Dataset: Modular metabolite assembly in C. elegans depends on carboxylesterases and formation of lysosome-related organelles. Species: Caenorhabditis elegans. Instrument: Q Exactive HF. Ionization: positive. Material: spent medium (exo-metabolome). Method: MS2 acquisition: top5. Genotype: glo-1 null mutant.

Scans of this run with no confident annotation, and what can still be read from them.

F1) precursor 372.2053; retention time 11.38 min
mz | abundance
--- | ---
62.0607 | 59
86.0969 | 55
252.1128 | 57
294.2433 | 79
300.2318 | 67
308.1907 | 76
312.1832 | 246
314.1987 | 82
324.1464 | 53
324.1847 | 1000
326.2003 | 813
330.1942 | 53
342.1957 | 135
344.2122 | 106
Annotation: Losses from the precursor: CO to 344.2122, CH2O to 342.1957, CH2O2 to 326.2003. Low-mass fragments fit 86.0969 C5H12N+, 62.0607 C2H8NO+. Ranked ion formulas (unconfirmed): C15H34NO7S+ (52% of fragment height).

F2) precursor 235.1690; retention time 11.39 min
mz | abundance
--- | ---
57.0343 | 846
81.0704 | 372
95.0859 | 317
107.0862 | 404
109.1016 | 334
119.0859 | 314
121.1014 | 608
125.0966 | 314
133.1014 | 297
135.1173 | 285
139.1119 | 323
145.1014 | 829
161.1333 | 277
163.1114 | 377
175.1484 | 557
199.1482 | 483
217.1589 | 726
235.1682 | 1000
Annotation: Losses from the precursor: H2O to 217.1589, 2 H2O to 199.1482, C2H4O2 to 175.1484. Low-mass fragments fit 161.1333 C12H17+, 145.1014 C11H13+, 139.1119 C9H15O+, 135.1173 C10H15+, 133.1014 C10H13+, 125.0966 C8H13O+, 121.1014 C9H13+, 119.0859 C9H11+, 109.1016 C8H13+, 107.0862 C8H11+, 95.0859 C7H11+, 81.0704 C6H9+.

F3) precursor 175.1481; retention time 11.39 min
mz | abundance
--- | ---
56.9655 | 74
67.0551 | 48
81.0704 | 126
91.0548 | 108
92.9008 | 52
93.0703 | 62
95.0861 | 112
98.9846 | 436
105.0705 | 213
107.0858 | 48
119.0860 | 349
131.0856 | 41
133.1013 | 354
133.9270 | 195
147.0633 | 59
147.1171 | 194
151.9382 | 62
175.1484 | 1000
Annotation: The ion is C13H19+.
Ranked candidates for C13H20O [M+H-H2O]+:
- Ionone, CC(=O)C=CC1C(C)=CCCC1(C)C 0.10
- 2,4,7-Tridecatrienal, CCCCCC=CCC=CC=CC=O 0.06
- CCC=CC=CC=CC=CC(O)CC (in silico) 0.04
- 6-prop-1-en-2-yl-2,3,4,4a,5,6,7,8-octahydronaphthalen-2-ol, C=C(C)C1CCC2=CC(O)CCC2C1 0.04
- C=CC=CCC(O)C=CC=CCCC (in silico) 0.03
- other 0.73
Assigned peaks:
- 67.0551 C5H7+
- 81.0704 C6H9+ (C7H10 lost)
- 91.0548 C7H7+ (C6H12 lost)
- 93.0703 C7H9+ (C6H10 lost)
- 95.0861 C7H11+ (C6H8 lost)
- 105.0705 C8H9+ (C5H10 lost)
- 107.0858 C8H11+ (C5H8 lost)
- 119.0860 C9H11+ (C4H8 lost)
- 131.0856 C10H11+ (C3H8 lost)
- 133.1013 C10H13+ (C3H6 lost)
- 147.1171 C11H15+ (C2H4 lost)
- 175.1484 C13H19+ precursor

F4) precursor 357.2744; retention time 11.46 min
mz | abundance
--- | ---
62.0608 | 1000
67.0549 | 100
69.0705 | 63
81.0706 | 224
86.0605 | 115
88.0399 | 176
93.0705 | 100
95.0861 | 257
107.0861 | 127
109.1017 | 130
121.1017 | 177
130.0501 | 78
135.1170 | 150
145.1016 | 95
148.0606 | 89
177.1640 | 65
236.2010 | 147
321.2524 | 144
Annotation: Ion formula probably C19H37N2O4+. Another ion of the same compound would help confirm this.
Assigned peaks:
- 62.0608 C2H8NO+
- 67.0549 C5H7+
- 69.0705 C5H9+
- 81.0706 C6H9+
- 86.0605 C4H8NO+
- 88.0399 C3H6NO2+
- 93.0705 C7H9+
- 95.0861 C7H11+
- 107.0861 C8H11+
- 109.1017 C8H13+
- 121.1017 C9H13+
- 130.0501 C5H8NO3+
- 135.1170 C10H15+
- 145.1016 C11H13+
- 148.0606 C5H10NO4+
- 177.1640 C13H21+
- 236.2010 C15H26NO+

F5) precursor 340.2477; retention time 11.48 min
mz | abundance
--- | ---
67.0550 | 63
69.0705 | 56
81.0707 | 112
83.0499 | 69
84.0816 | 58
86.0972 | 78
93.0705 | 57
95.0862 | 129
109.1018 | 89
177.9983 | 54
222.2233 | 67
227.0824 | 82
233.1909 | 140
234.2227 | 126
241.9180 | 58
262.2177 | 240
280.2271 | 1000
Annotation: Ion formula probably C19H34NO4+.

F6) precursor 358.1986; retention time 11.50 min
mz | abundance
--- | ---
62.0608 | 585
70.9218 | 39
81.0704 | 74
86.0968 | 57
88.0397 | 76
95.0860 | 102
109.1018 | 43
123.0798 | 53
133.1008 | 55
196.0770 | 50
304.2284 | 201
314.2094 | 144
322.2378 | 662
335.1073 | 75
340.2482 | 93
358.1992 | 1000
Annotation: Ion formula probably C19H29NNaO4+. Another ion of the same compound would help confirm this.

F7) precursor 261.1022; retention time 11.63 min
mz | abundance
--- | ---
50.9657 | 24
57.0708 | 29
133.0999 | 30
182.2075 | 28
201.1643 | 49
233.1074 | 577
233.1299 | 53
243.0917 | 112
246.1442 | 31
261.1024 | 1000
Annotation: C17H13N2O+; most likely C17H12N2O as [M+H]+. No structure assigned.
Assigned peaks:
- 233.1074 C16H13N2+ (CO lost)
- 261.1024 C17H13N2O+ precursor

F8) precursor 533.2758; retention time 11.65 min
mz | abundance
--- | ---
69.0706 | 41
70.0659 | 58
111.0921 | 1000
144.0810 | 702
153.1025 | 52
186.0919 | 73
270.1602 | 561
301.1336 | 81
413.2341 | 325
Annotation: Low-mass fragments fit 153.1025 C8H13N2O+, 144.0810 C10H10N+, 111.0921 C6H11N2+, 70.0659 C4H8N+.

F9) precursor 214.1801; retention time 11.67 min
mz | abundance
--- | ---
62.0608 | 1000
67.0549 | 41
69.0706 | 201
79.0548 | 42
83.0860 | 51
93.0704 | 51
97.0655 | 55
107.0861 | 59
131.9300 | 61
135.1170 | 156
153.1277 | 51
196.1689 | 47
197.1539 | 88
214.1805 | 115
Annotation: The ion is C12H24NO2+. Class: Organonitrogen compounds.
Assigned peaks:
- 62.0608 C2H8NO+
- 67.0549 C5H7+
- 69.0706 C5H9+
- 79.0548 C6H7+
- 83.0860 C6H11+
- 93.0704 C7H9+
- 97.0655 C6H9O+
- 107.0861 C8H11+
- 135.1170 C10H15+ (C2H9NO2 lost)
- 153.1277 C10H17O+ (C2H7NO lost)
- 197.1539 C12H21O2+ (NH3 lost)
- 214.1805 C12H24NO2+ precursor

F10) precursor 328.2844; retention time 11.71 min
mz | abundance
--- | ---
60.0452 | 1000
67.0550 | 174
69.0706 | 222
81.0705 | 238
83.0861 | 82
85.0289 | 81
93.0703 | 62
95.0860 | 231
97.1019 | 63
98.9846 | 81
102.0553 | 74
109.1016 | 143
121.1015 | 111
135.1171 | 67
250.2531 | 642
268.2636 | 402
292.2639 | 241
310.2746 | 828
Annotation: Tentatively the lipid Cer 19:1;O2 (C19H37NO3, [M+H]+).
Assigned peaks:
- 60.0452 C2H6NO+
- 67.0550 C5H7+
- 69.0706 C5H9+
- 81.0705 C6H9+
- 83.0861 C6H11+
- 85.0289 C4H5O2+
- 93.0703 C7H9+
- 95.0860 C7H11+
- 97.1019 C7H13+
- 102.0553 C4H8NO2+
- 109.1016 C8H13+
- 121.1015 C9H13+
- 135.1171 C10H15+
- 250.2531 C17H32N+ (C2H6O3 lost)
- 292.2639 C19H34NO+ (2 H2O lost)
- 310.2746 C19H36NO2+ (H2O lost)

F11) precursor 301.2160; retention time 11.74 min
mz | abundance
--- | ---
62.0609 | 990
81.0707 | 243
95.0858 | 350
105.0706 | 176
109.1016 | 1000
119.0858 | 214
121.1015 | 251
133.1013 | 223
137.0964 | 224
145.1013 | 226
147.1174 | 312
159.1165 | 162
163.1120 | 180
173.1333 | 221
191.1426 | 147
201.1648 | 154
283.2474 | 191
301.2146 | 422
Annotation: Low-mass fragments fit 173.1333 C13H17+, 163.1120 C11H15O+, 147.1174 C11H15+, 145.1013 C11H13+, 137.0964 C9H13O+, 133.1013 C10H13+, 121.1015 C9H13+, 119.0858 C9H11+, 109.1016 C8H13+, 105.0706 C8H9+, 95.0858 C7H11+, 81.0707 C6H9+.

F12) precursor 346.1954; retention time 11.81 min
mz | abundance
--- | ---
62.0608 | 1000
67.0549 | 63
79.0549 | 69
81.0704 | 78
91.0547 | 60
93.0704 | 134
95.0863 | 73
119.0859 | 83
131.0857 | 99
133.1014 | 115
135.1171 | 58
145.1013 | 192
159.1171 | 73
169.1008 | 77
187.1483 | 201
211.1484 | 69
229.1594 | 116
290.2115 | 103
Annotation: Low-mass fragments fit 159.1171 C12H15+, 145.1013 C11H13+, 135.1171 C10H15+, 133.1014 C10H13+, 131.0857 C10H11+, 119.0859 C9H11+, 95.0863 C7H11+, 93.0704 C7H9+, 91.0547 C7H7+, 81.0704 C6H9+, 79.0549 C6H7+, 67.0549 C5H7+, 62.0608 C2H8NO+. Ranked ion formulas (unconfirmed): C19H28N3OS+ (84% of fragment height).

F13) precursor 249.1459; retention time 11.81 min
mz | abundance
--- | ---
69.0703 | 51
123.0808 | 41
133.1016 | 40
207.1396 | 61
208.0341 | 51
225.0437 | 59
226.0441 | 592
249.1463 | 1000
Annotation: Low-mass fragments fit 123.0808 C8H11O+, 69.0703 C5H9+.

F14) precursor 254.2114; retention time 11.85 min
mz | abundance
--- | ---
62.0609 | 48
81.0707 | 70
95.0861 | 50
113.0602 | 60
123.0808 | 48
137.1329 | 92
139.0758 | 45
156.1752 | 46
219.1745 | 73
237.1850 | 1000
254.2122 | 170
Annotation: C15H28NO2+; most likely C15H24O2 as [M+NH4]+. No structure assigned.
Assigned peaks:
- 81.0707 C6H9+
- 95.0861 C7H11+
- 113.0602 C6H9O2+
- 123.0808 C8H11O+
- 137.1329 C10H17+
- 139.0758 C8H11O2+
- 156.1752 C10H22N+ (C5H6O2 lost)
- 219.1745 C15H23O+ (H2O + NH3 lost)
- 237.1850 C15H25O2+ (NH3 lost)
- 254.2122 C15H28NO2+ precursor

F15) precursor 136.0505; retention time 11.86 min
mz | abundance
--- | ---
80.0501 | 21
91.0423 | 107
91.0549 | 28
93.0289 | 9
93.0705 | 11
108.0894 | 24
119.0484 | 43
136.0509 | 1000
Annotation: Tentatively 1-Hydroxybenzotriazole, On1nnc2ccccc21 (C6H5N3O, [M+H]+).
